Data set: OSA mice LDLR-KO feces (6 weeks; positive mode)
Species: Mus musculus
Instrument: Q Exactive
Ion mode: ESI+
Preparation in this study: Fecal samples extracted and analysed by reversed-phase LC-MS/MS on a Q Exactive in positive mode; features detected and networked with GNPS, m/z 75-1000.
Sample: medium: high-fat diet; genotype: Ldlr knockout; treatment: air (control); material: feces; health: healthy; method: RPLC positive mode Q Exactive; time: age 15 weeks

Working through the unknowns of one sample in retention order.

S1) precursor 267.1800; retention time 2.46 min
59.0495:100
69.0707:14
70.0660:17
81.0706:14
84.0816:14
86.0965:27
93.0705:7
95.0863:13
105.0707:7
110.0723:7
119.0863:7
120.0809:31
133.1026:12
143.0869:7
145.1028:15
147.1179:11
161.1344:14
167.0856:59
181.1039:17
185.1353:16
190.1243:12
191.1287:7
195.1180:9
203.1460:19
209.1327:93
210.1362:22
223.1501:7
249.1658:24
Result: By mass alone: 147.1179 C11H15+, 120.0809 C8H10N+, 119.0863 C9H11+, 105.0707 C8H9+, 95.0863 C7H11+, 93.0705 C7H9+, 86.0965 C5H12N+, 84.0816 C5H10N+, 81.0706 C6H9+, 70.0660 C4H8N+, 69.0707 C5H9+, 59.0495 C3H7O+. No formula scored well. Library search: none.

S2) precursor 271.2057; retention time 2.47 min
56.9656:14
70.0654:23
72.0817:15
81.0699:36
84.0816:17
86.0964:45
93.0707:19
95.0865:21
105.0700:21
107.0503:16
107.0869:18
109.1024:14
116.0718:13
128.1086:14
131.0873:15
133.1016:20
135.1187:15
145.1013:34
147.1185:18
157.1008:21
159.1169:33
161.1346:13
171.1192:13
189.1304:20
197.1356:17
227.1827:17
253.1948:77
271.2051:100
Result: Losses from the precursor: H2O to 253.1948. By mass alone: 159.1169 C12H15+, 157.1008 C12H13+, 145.1013 C11H13+, 133.1016 C10H13+, 109.1024 C8H13+, 107.0503 C7H7O+, 105.0700 C8H9+, 95.0865 C7H11+, 93.0707 C7H9+, 81.0699 C6H9+, 70.0654 C4H8N+. No formula scored well. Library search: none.

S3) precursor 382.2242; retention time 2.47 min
70.0654:25
72.0809:11
86.0964:31
95.0857:9 C7H11+
104.0526:9
110.0712:8
119.0870:7
120.0809:20
136.0759:9
161.0980:8
187.1122:15 C13H15O+
207.1200:7
209.1329:14 C16H17+
247.1477:15 C19H19+
265.1582:100 C19H21O+
266.1614:23
267.1735:11 C19H23O+
283.1685:49 C19H23O2+ loss of CH9NO4
284.1732:10
301.1844:8
311.1638:36 C20H23O3+ loss of H9NO3
312.1653:10
329.1745:57 C20H25O4+ loss of 2 H2O + NH3
330.1773:13
331.2322:17
347.1846:42 C20H27O5+ loss of H2O + NH3
347.2210:7
348.1876:15
Result: Ion formula probably C20H32NO6+. A better scan would help confirm this. Confidence 0.84.

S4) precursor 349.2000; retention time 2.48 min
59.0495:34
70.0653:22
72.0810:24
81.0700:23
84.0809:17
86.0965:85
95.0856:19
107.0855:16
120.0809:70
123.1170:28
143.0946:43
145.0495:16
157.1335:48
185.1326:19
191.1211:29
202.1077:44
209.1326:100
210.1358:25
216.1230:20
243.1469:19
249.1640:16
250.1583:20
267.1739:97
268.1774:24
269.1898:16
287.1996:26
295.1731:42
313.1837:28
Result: By mass alone: 123.1170 C9H15+, 120.0809 C8H10N+, 107.0855 C8H11+, 95.0856 C7H11+, 86.0965 C5H12N+, 84.0809 C5H10N+, 81.0700 C6H9+, 72.0810 C4H10N+, 70.0653 C4H8N+, 59.0495 C3H7O+. No formula scored well. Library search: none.

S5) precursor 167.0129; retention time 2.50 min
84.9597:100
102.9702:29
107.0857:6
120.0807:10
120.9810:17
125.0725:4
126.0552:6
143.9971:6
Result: Likely inorganic or metal-containing ion. A better scan would help confirm this. Confidence 0.78.

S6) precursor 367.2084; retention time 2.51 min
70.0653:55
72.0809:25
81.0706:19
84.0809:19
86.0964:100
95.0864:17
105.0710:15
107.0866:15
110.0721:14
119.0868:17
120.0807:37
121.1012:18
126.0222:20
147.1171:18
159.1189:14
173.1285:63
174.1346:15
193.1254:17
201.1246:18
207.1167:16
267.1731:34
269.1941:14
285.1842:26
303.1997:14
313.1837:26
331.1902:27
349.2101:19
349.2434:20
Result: By mass alone: 147.1171 C11H15+, 121.1012 C9H13+, 120.0807 C8H10N+, 119.0868 C9H11+, 107.0866 C8H11+, 105.0710 C8H9+, 95.0864 C7H11+, 86.0964 C5H12N+, 84.0809 C5H10N+, 81.0706 C6H9+, 72.0809 C4H10N+, 70.0653 C4H8N+. No formula scored well. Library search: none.

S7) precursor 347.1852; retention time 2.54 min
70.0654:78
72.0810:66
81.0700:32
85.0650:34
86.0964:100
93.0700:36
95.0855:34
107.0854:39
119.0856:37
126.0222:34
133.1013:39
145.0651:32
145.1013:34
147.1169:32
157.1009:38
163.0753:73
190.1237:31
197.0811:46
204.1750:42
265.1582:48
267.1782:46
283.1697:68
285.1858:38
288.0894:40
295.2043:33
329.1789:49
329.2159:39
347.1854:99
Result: Losses from the precursor: CH2O2 + H2O to 283.1697. By mass alone: 157.1009 C12H13+, 147.1169 C11H15+, 145.1013 C11H13+, 133.1013 C10H13+, 119.0856 C9H11+, 107.0854 C8H11+, 95.0855 C7H11+, 93.0700 C7H9+, 86.0964 C5H12N+, 81.0700 C6H9+, 72.0810 C4H10N+, 70.0654 C4H8N+. No formula scored well. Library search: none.

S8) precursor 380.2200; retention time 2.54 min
70.0654:13 C4H8N+
72.0810:9 C4H10N+
74.0602:11 C3H8NO+
81.0699:6 C6H9+
84.0451:5 C4H6NO+
84.0809:7 C5H10N+
86.0964:38 C5H12N+
101.0710:17 C4H9N2O+
107.0866:4 C8H11+
110.0713:6 C5H8N3+
120.0808:16 C8H10N+
126.0234:4
136.0771:5
142.1244:4
143.1178:8 C7H15N2O+
166.0885:7
187.1443:100 C9H19N2O2+
188.1478:11
197.0809:8 C10H13O4+
215.1392:25 C10H19N2O3+
221.1289:11 C12H17N2O2+
265.1584:10
267.1267:9
283.1685:30
299.2045:4
327.2010:4
329.1798:5
Result: Tentatively Thr-Ile-Phe, CCC(C)C(NC(=O)C(N)C(C)O)C(=O)NC(Cc1ccccc1)C(=O)O or a related isomer (C19H29N3O5, [M+H]+). Confidence 0.52.
Ranked candidates for C19H29N3O5 [M+H]+: 0.13 Thr-Ile-Phe, CCC(C)C(NC(=O)C(N)C(C)O)C(=O)NC(Cc1ccccc1)C(=O)O; 0.03 Ile-Thr-Phe, CCC(C)C(N)C(=O)NC(C(=O)NC(Cc1ccccc1)C(=O)O)C(C)O; 0.84 none of these

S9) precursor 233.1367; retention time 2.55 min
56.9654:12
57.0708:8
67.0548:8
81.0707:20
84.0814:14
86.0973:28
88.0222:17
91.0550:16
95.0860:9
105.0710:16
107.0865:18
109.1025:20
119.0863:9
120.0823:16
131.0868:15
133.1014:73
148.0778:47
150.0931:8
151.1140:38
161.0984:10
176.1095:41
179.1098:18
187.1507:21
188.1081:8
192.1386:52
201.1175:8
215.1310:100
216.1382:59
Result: By mass alone: 133.1014 C10H13+, 131.0868 C10H11+, 119.0863 C9H11+, 109.1025 C8H13+, 107.0865 C8H11+, 105.0710 C8H9+, 95.0860 C7H11+, 91.0550 C7H7+, 86.0973 C5H12N+, 84.0814 C5H10N+, 81.0707 C6H9+, 67.0548 C5H7+, 57.0708 C4H9+. No formula scored well. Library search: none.

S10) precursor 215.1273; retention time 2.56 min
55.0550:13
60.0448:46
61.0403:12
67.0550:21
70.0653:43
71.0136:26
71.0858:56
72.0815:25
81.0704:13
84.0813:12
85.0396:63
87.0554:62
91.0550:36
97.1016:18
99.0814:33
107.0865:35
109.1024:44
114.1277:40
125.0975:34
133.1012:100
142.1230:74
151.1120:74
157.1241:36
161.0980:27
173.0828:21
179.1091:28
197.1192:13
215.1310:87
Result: Losses from the precursor: CH2O2 + H2O to 151.1120. By mass alone: 109.1024 C8H13+, 107.0865 C8H11+, 99.0814 C6H11O+, 97.1016 C7H13+, 84.0813 C5H10N+, 81.0704 C6H9+, 72.0815 C4H10N+, 71.0858 C5H11+, 71.0136 C3H3O2+, 70.0653 C4H8N+, 67.0550 C5H7+, 55.0550 C4H7+. No formula scored well. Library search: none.

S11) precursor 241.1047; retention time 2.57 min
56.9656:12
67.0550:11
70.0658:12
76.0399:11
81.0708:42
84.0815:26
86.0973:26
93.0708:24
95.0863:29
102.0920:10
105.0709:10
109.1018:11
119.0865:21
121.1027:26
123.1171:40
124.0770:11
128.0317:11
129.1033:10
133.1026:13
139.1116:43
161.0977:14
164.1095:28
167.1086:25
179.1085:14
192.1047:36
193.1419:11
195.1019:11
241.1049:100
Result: By mass alone: 109.1018 C8H13+, 105.0709 C8H9+, 102.0920 C5H12NO+, 95.0863 C7H11+, 84.0815 C5H10N+, 81.0708 C6H9+, 76.0399 C2H6NO2+, 70.0658 C4H8N+, 67.0550 C5H7+. No formula scored well. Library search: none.

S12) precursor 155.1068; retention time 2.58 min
55.0547:23 C4H7+
59.0500:5 C3H7O+ loss of C6H8O
67.0545:100 C5H7+ loss of C4H8O2
68.0501:6
68.0582:5
69.0706:4 C5H9+ loss of C4H6O2
72.9373:41
81.0699:22 C6H9+ loss of C3H6O2
83.0861:10 C6H11+ loss of C3H4O2
86.0971:5
90.9485:24
95.0500:12 C6H7O+ loss of C3H8O
95.0610:5
95.0865:15 C7H11+ loss of C2H4O2
97.0656:5 C6H9O+ loss of C3H6O
108.9594:5
109.1024:46 C8H13+ loss of CH2O2
110.0715:70
111.0815:6 C7H11O+ loss of C2H4O
112.0407:12
113.9637:93
114.0563:17
126.9568:4
131.9745:63
133.9763:5
144.9680:11
149.9628:5
155.1080:10 precursor
Result: Likely formula C9H14O2 ([M+H]+, ion C9H15O2+). Confidence 0.85.

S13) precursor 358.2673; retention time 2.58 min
70.0654:7 C4H8N+
72.0810:5 C4H10N+
86.0964:100 C5H12N+
87.0998:6
199.1807:42 C11H23N2O+
200.1842:5
227.1753:14 C12H23N2O2+
269.1897:4
Result: Likely formula C18H35N3O4 ([M+H]+, ion C18H36N3O4+). Confidence 0.97.
Ranked candidates for C18H35N3O4 [M+H]+: 0.15 Leu-leu-leu, CC(C)CC(N)C(=O)NC(CC(C)C)C(=O)NC(CC(C)C)C(=O)O; 0.04 Ile-Ile-Ile, CCC(C)C(N)C(=O)NC(C(=O)NC(C(=O)O)C(C)CC)C(C)CC; 0.81 none of these

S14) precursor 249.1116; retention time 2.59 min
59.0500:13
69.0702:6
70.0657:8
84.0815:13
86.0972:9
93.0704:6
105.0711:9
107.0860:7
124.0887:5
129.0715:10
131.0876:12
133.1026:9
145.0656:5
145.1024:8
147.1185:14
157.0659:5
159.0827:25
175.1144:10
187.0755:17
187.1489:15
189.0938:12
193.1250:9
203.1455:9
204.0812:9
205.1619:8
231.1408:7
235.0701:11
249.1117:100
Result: By mass alone: 145.1024 C11H13+, 107.0860 C8H11+, 105.0711 C8H9+, 93.0704 C7H9+, 86.0972 C5H12N+, 84.0815 C5H10N+, 70.0657 C4H8N+, 69.0702 C5H9+, 59.0500 C3H7O+. No formula scored well. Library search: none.

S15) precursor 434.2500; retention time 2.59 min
60.0451:5 C2H6NO+
70.0654:47 C4H8N+
72.0810:68 C4H10N+
74.0609:6 C3H8NO+
84.0444:43 C4H6NO+
84.0809:9 C5H10N+
86.0964:100 C5H12N+
87.1006:5
88.0398:4 C3H6NO2+
89.0602:4 C4H9O2+
99.0813:5 C6H11O+
110.0714:15 C5H8N3+
116.0722:9
120.0808:19 C8H10N+
126.0551:92 C6H8NO2+
127.0583:8
132.1037:6
136.0773:4
137.0600:13 C8H9O2+
157.1000:5 C12H13+
185.1671:7
204.0900:5
231.1703:60 C11H23N2O3+
232.1738:12
Result: Likely formula C19H35N3O8 ([M+H]+, ion C19H36N3O8+). Confidence 0.87.

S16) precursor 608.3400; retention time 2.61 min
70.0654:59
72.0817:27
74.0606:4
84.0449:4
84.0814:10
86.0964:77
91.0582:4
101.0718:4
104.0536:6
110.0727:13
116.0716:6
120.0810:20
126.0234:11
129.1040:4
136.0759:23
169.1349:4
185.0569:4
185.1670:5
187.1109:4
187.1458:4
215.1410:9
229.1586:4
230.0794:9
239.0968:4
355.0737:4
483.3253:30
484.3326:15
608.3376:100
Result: By mass alone: 120.0810 C8H10N+, 116.0716 C5H10NO2+, 101.0718 C4H9N2O+, 86.0964 C5H12N+, 84.0814 C5H10N+, 84.0449 C4H6NO+, 74.0606 C3H8NO+, 72.0817 C4H10N+, 70.0654 C4H8N+. No formula scored well. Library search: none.

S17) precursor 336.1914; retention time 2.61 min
70.0654:4 C4H8N+
86.0965:65 C5H12N+
87.0997:4
120.0809:61 C8H10N+
121.0843:5
126.0222:6
143.1181:100 C7H15N2O+
144.1218:10
166.0863:37 C9H12NO2+
167.0904:4
171.1129:19 C8H15N2O2+
177.1025:15 C10H13N2O+
Result: Tentatively Gly-Leu-Phe, CC(C)CC(NC(=O)CN)C(=O)NC(Cc1ccccc1)C(=O)O or a related isomer (C17H25N3O4, [M+H]+). Confidence 0.52.
Ranked candidates for C17H25N3O4 [M+H]+: 0.29 Gly-Leu-Phe, CC(C)CC(NC(=O)CN)C(=O)NC(Cc1ccccc1)C(=O)O; 0.05 Gly-Phe-Leu, CC(C)CC(NC(=O)C(Cc1ccccc1)NC(=O)CN)C(=O)O; 0.05 Gly-Phe-Ile, CCC(C)C(NC(=O)C(Cc1ccccc1)NC(=O)CN)C(=O)O; 0.05 Gly-Ile-Phe, CCC(C)C(NC(=O)CN)C(=O)NC(Cc1ccccc1)C(=O)O; 0.56 none of these

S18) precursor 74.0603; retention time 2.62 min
56.0499:22 C3H6N+ loss of H2O
56.9655:1
57.0339:8 C3H5O+ loss of NH3
58.0295:3 C2H4NO+ loss of CH4
59.5219:3
71.0298:3
74.0603:100 precursor
Result: Likely formula C3H7NO ([M+H]+, ion C3H8NO+). Confidence 0.93.
Ranked candidates for C3H7NO [M+H]+: 0.42 Aminoacetone, CC(=O)CN; 0.06 Acetone oxime, CC(C)=NO; 0.03 N-Methylacetamide, CNC(C)=O; 0.03 3-Aminopropanal, NCCC=O; 0.46 none of these

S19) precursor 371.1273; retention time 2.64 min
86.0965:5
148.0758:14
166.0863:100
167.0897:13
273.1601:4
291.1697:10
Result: Losses from the precursor: SO3 to 291.1697. Ranked ion formulas (unconfirmed): C16H23N2O6S+ (score 0.30, explains 86%). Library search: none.
